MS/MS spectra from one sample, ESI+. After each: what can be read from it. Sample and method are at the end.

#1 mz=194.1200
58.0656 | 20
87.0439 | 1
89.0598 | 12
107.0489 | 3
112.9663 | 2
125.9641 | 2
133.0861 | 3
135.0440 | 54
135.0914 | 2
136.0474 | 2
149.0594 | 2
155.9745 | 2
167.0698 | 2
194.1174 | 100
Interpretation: Fragment formulas: 135.0440 C8H7O2+, 107.0489 C7H7O+, 58.0656 C3H8N+. C11H16NO2+; most likely C11H15NO2 as [M+H]+. No structure assigned. Estimated probability 0.82. Observed at 5.2 min.
Candidates for C11H15NO2 [M+H]+, with the chance of each: 20% Butyl 4-aminobenzoate, CCCCOC(=O)c1ccc(N)cc1; 4% pentyl pyridine-4-carboxylate, CCCCCOC(=O)c1ccncc1; 76% something else

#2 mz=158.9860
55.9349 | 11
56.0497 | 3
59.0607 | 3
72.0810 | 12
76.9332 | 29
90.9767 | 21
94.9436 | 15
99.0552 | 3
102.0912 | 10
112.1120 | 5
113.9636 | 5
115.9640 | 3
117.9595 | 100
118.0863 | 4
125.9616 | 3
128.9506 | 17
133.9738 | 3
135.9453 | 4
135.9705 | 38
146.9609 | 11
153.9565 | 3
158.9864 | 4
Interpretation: Reads as inorganic or metal-containing ion. Estimated probability 0.80. Observed at 5.1 min.

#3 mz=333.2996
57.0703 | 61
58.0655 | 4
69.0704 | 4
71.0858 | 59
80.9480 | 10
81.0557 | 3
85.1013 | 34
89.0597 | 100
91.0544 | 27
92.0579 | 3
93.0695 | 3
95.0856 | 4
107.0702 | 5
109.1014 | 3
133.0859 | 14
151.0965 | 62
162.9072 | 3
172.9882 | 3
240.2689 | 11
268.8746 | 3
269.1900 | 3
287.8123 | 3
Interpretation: Fragments: 151.0965 C6H15O4+, 85.1013 C6H13+, 71.0858 C5H11+, 57.0703 C4H9+. Tentatively 2-[2-(2-tridecoxyethoxy)ethoxy]ethanol, CCCCCCCCCCCCCOCCOCCOCCO or a related isomer (C19H40O4, [M+H]+). Class: Organooxygen compounds. Estimated probability 0.56. Observed at 5.0 min.
Candidates for C19H40O4 [M+H]+, with the chance of each: 56% 2-[2-(2-tridecoxyethoxy)ethoxy]ethanol, CCCCCCCCCCCCCOCCOCCOCCO; 6% 2-[2-[2-(11-methyldodecoxy)ethoxy]ethoxy]ethanol, CC(C)CCCCCCCCCCOCCOCCOCCO; 38% something else

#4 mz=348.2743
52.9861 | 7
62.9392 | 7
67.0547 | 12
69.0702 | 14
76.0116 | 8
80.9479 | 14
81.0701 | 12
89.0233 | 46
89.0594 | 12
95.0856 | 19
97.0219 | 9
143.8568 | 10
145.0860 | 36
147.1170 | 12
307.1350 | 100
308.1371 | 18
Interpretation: C18H38NO5+; most likely C18H34O5 as [M+NH4]+. No structure assigned. This scan alone may not settle the call. Estimated probability 0.88. Observed at 5.0 min.

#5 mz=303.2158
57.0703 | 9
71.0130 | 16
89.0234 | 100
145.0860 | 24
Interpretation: Assigned ions: 145.0860 C7H13O3+, 89.0234 C3H5O3+, 71.0130 C3H3O2+, 57.0703 C4H9+. [M+H]+ of C16H30O5; best candidate, uncertain: dibutyl 2-butoxybutanedioate, CCCCOC(=O)CC(OCCCC)C(=O)OCCCC. Estimated probability 0.60. Observed at 5.0 min.
Candidates for C16H30O5 [M+H]+, with the chance of each: 60% dibutyl 2-butoxybutanedioate, CCCCOC(=O)CC(OCCCC)C(=O)OCCCC; 9% bis(2-methylpropyl) 2-(2-methylpropoxy)butanedioate, CC(C)COC(=O)CC(OCC(C)C)C(=O)OCC(C)C; 31% something else

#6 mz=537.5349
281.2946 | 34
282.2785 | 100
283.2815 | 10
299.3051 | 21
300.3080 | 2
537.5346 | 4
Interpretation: Main product ions: 282.2785 C18H36NO+, 281.2946 C18H37N2+. Tentatively N-[2-(hexadecanoylamino)ethyl]hexadecanamide, CCCCCCCCCCCCCCCC(=O)NCCNC(=O)CCCCCCCCCCCCCCC or a related isomer (C34H68N2O2, [M+H]+). Estimated probability 0.68. Observed at 5.1 min.
Candidates for C34H68N2O2 [M+H]+, with the chance of each: 68% N-[2-(hexadecanoylamino)ethyl]hexadecanamide, CCCCCCCCCCCCCCCC(=O)NCCNC(=O)CCCCCCCCCCCCCCC; 32% something else

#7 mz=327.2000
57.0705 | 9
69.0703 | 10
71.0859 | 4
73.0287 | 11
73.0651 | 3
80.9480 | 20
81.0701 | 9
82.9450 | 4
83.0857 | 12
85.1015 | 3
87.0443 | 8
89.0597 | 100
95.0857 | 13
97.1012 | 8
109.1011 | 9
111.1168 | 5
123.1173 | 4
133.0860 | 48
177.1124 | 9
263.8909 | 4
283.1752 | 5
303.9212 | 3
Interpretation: Fragment formulas: 133.0860 C6H13O3+, 95.0857 C7H11+, 89.0597 C4H9O2+, 83.0857 C6H11+, 73.0287 C3H5O2+, 69.0703 C5H9+. Likely heptaethylene glycol, OCCOCCOCCOCCOCCOCCOCCO (C14H30O8, [M+H]+). Estimated probability 0.82. Observed at 5.3 min.
Candidates for C14H30O8 [M+H]+, with the chance of each: 82% heptaethylene glycol, OCCOCCOCCOCCOCCOCCOCCO; 18% something else

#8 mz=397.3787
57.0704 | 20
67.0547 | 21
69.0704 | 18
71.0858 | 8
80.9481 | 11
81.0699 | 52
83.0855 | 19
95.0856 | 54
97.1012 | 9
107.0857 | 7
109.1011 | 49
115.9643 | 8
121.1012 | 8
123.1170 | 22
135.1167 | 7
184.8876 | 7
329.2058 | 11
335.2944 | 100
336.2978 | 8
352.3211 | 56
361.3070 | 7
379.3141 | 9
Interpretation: Mass differences fit C2H7N to 352.3211. Tentative composition C24H49N2O2+. This ion alone may not settle the call. Estimated probability 0.59. Observed at 5.2 min.

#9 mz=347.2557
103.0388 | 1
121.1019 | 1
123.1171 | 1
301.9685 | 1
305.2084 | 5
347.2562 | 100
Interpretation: Mass differences fit C3H6 to 305.2084. Fragments: 305.2084 C17H30NaO3+, 121.1019 C9H13+, 103.0388 C4H7O3+. Tentative composition C20H36NaO3+. Estimated probability 0.67. Observed at 5.1 min.
Candidates for C20H36O3 [M+Na]+, with the chance of each: 13% CCOC(C)(C)CCCC(C)CC=CC(C)=CC(=O)OC(C)C; 12% propan-2-yl 12-methoxy-3,7,12-trimethyltrideca-2,4-dienoate, COC(C)(C)CCCCC(C)CC=CC(C)=CC(=O)OC(C)C (in silico); 3% 7-Labdene-13,14,15-triol, CC1=CCC2C(C)(C)CCCC2(C)C1CCC(C)(O)C(O)CO; 72% something else

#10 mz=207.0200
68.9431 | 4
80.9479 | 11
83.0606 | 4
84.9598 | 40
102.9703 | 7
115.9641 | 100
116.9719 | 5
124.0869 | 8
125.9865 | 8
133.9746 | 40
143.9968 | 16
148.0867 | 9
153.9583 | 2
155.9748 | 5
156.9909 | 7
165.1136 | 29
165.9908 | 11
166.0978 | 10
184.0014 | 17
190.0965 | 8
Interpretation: Reads as inorganic or metal-containing ion. This scan alone may not settle the call. Estimated probability 0.78. Observed at 5.0 min.

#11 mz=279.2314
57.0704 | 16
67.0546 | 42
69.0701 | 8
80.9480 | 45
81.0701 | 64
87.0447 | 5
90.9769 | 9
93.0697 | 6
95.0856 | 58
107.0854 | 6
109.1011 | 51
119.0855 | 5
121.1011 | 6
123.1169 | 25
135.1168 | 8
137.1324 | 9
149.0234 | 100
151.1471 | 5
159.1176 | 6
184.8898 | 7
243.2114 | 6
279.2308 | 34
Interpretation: Assigned ions: 109.1011 C8H13+, 95.0856 C7H11+, 81.0701 C6H9+, 67.0546 C5H7+. The ion is C18H31O2+. Estimated probability 1.00. Observed at 5.1 min.

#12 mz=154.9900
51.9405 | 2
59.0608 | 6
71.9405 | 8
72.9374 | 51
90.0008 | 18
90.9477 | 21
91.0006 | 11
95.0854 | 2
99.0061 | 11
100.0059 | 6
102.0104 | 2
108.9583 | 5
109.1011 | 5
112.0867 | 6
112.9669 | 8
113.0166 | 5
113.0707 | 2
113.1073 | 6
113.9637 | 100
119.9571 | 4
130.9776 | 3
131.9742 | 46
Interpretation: Reads as inorganic or metal-containing ion. Estimated probability 0.80. Observed at 5.1 min.

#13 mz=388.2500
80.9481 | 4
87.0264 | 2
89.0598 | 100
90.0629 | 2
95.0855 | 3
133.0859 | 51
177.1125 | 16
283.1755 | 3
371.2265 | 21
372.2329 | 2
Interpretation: By mass alone: 133.0859 C6H13O3+, 89.0598 C4H9O2+. Ranked ion formulas (unconfirmed): C20H38NO4S+ (81% of fragment height). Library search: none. Observed at 5.2 min.

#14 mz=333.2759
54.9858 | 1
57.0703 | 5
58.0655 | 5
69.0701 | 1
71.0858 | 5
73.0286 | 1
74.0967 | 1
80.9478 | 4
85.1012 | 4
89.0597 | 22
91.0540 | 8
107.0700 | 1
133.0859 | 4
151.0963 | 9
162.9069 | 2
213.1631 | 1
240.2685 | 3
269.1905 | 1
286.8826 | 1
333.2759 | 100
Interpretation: C20H38NaO2+; most likely C20H38O2 as [M+Na]+. No structure assigned. This ion alone may not settle the call. Estimated probability 0.80. Observed at 5.2 min.

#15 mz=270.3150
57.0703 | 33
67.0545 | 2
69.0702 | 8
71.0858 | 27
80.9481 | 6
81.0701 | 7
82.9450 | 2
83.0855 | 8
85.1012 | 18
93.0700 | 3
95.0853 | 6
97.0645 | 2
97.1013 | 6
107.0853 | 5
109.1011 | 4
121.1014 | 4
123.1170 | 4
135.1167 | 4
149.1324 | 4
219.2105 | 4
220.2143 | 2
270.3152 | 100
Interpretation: The ion is C18H40N+. Class: Organonitrogen compounds. This scan alone may not settle the call. Estimated probability 0.94. Observed at 5.0 min.

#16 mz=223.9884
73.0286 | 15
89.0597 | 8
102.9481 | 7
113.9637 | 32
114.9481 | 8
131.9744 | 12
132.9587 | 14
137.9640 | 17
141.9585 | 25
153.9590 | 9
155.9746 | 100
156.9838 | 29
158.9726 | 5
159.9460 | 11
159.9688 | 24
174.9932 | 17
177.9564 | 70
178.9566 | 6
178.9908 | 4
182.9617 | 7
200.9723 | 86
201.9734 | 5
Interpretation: Reads as inorganic or metal-containing ion. Estimated probability 0.80. Observed at 5.2 min.

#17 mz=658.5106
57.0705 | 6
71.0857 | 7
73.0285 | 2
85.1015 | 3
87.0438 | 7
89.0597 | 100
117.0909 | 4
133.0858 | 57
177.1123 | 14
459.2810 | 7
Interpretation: Fragment formulas: 177.1123 C8H17O4+, 133.0858 C6H13O3+, 89.0597 C4H9O2+, 87.0438 C4H7O2+. C33H72NO11+; most likely C33H68O11 as [M+NH4]+. No structure assigned. Estimated probability 0.77. Observed at 5.0 min.
Candidates for C33H68O11 [M+NH4]+, with the chance of each: 23% C13-Alcohol-10-ethoxylate, CCCCCCCCCCCCCOCCOCCOCCOCCOCCOCCOCCOCCOCCOCCO; 20% CCCCCCCCCCCC(C)OCCOCCOCCOCCOCCOCCOCCOCCOCCOCCO; 5% CC(C)CCCCCCCCCCOCCOCCOCCOCCOCCOCCOCCOCCOCCOCCO; 52% something else

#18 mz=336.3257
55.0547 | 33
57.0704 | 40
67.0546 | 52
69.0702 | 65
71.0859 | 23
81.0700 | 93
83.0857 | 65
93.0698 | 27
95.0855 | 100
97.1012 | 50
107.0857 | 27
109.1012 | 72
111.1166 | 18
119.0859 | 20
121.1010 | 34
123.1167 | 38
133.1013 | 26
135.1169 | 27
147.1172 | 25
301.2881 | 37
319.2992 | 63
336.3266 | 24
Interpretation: Mass differences fit NH3 to 319.2992, H2O + NH3 to 301.2881. Main product ions: 109.1012 C8H13+, 95.0855 C7H11+, 81.0700 C6H9+, 69.0702 C5H9+. A weak lead: FA 22:2 amide, C22H41NO, [M+H]+. Estimated probability 0.61. Observed at 5.0 min.

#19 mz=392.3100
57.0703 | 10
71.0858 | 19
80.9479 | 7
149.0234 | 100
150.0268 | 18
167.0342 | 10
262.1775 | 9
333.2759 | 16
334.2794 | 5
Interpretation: By mass alone: 71.0858 C5H11+, 57.0703 C4H9+. No confident formula. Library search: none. Observed at 5.1 min.

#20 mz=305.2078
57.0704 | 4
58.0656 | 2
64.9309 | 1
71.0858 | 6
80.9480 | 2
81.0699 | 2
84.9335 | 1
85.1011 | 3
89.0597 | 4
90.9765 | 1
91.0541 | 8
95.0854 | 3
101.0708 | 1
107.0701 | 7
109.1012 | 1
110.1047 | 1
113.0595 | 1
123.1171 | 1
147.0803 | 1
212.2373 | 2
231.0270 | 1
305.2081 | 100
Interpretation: C17H30NaO3+; most likely C17H30O3 as [M+Na]+. No structure assigned. This ion alone may not settle the call. Estimated probability 0.86. Observed at 5.1 min.

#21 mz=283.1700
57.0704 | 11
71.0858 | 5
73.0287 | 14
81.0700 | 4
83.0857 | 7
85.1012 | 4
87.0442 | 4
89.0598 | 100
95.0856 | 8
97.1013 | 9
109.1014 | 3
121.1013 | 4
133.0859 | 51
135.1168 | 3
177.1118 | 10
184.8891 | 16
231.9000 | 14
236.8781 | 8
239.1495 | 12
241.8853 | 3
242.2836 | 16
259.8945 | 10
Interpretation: By mass alone: 133.0859 C6H13O3+, 89.0598 C4H9O2+, 73.0287 C3H5O2+. No confident formula. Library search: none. Observed at 5.3 min.

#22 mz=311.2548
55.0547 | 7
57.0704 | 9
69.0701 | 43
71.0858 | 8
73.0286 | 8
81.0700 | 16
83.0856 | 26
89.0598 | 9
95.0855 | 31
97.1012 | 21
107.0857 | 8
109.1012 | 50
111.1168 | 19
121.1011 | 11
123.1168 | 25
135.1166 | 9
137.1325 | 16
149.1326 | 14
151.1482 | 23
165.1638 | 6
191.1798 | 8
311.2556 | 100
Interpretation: By mass alone: 109.1012 C8H13+, 95.0855 C7H11+, 69.0701 C5H9+. No confident formula. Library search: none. Observed at 5.2 min.

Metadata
Source given for the study: environmental samples
Acquired on: Q Exactive
Preparation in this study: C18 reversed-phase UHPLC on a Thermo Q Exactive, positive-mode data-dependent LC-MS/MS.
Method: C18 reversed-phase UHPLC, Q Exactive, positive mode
Dataset: EMP 500 Metabolomics
Accession: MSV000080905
